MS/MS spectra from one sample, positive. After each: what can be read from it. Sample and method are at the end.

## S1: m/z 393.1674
Tall [over 20%]: 130.0511 [C5H8NO3+] 154.0516 [C7H8NO3+] 217.0812
Medium [5 to 20%]: 120.9971 [C3H5O3S+] 131.0560 136.0776 138.0236 [C3H8NO3S+] 164.0324 166.0490 171.0771 [C7H11N2O3+] 186.0250 199.0700 200.0559 [C8H10NO5+]
Short [up to 5%]: 250.0367
Call: Ion C16H29N2O7S+, likely [M+H]+ of C16H28N2O7S; structure open. tR 2.7 min.

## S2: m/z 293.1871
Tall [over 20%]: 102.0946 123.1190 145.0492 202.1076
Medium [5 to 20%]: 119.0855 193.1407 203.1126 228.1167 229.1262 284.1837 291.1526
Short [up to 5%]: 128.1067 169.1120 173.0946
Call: Tentative composition C16H25N2O3+. This scan alone may not settle the call. Some main peaks are unassigned, so the spectrum may be mixed. tR 2.6 min.

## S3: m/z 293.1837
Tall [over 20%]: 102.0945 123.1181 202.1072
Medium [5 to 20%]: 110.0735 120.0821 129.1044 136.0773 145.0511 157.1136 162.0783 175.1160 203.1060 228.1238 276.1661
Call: Tentative composition C16H25N2O3+. This scan alone may not settle the call. Some main peaks are unassigned, so the spectrum may be mixed. tR 2.6 min.

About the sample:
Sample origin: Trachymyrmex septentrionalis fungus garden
Mass spectrometer: maXis
Treatment: PBS control
Material: fungus garden
Time: day 4
Extract: dichloromethane:methanol 2:1
Project: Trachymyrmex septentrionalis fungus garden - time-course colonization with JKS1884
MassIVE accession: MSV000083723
